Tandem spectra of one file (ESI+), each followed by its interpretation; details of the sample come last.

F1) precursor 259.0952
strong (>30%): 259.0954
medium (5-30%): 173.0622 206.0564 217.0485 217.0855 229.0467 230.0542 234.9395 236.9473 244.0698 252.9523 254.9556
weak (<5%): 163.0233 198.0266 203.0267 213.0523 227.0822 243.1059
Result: Best ion formula, uncertain: C15H15O4+. Retention 330 s.

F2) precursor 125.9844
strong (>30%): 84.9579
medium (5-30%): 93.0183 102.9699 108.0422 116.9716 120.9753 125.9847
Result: Reads as calcium adduct ion (CaC3H4NO2+). Retention 331 s.

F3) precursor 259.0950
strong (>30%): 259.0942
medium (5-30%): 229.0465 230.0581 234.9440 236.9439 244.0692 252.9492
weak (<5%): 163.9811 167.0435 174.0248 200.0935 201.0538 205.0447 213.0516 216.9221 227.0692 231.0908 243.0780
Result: Ion C15H15O4+, likely [M+H]+ of C15H14O4; structure open. Retention 332 s.

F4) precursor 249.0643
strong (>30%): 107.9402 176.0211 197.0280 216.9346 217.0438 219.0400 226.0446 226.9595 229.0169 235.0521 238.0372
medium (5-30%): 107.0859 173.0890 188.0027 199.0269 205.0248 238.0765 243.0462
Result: Unknown. Retention 336 s.

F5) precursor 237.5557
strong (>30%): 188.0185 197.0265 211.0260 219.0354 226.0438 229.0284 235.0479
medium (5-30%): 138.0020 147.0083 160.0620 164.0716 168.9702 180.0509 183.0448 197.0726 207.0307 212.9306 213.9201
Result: Unknown. Retention 336 s.

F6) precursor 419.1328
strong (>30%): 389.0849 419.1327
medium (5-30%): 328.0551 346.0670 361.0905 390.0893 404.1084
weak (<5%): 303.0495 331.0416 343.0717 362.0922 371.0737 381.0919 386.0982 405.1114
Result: Tentatively 7-Hydroxy-3,3',4',5,6,8-hexamethoxyflavone, COc1ccc(-c2oc3c(OC)c(O)c(OC)c(OC)c3c(=O)c2OC)cc1OC or a related isomer (C21H22O9, [M+H]+). Class: Flavonoids. Retention 337 s.
Fragment ions: m/z 419.1327 C21H23O9+ precursor | m/z 404.1084 C20H20O9+• | m/z 389.0849 C19H17O9+ (loss of C2H6) | m/z 371.0737 C19H15O8+ (loss of C2H8O) | m/z 361.0905 C18H17O8+ (loss of C3H6O) | m/z 346.0670 C17H14O8+• | m/z 331.0416 C16H11O8+ (loss of C5H12O) | m/z 328.0551 C17H12O7+• | m/z 303.0495 C15H11O7+
Chance of each structure for C21H22O9 [M+H]+: COc1ccc(-c2oc3c(OC)c(OC)c(OC)c(O)c3c(=O)c2OC)cc1OC, p=30% | Natsudaidain, COc1ccc(-c2oc3c(OC)c(OC)c(OC)c(OC)c3c(=O)c2O)cc1OC, p=7% | 7-Hydroxy-3,3',4',5,6,8-hexamethoxyflavone, COc1ccc(-c2oc3c(OC)c(O)c(OC)c(OC)c3c(=O)c2OC)cc1OC, p=5% | Gardenin A, COc1cc(-c2cc(=O)c3c(O)c(OC)c(OC)c(OC)c3o2)cc(OC)c1OC, p=3% | not listed, p=55%

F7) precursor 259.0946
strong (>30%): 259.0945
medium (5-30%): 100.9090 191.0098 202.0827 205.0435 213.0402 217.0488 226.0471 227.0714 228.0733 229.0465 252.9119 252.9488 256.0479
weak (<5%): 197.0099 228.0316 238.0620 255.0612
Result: Best ion formula, uncertain: C15H15O4+. Retention 338 s.

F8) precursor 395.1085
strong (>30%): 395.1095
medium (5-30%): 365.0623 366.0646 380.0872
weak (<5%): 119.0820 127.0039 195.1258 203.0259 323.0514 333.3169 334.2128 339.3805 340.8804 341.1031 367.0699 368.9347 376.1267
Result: Ion C20H20NaO7+, likely [M+Na]+ of C20H20O7; structure open. A better scan would help confirm this. Retention 339 s.
Fragment ions: m/z 395.1095 C20H20NaO7+ precursor | m/z 365.0623 C18H14NaO7+ (loss of C2H6)

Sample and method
Organism: Citrus sinensis
Mass spectrometer: maXis 4G
Preparation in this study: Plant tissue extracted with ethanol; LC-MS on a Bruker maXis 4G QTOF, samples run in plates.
This injection: genotype: rootstock: Cleopatra Mandarin; strain: Temple; material: Roots; hlb disease rating: 3.5
Project: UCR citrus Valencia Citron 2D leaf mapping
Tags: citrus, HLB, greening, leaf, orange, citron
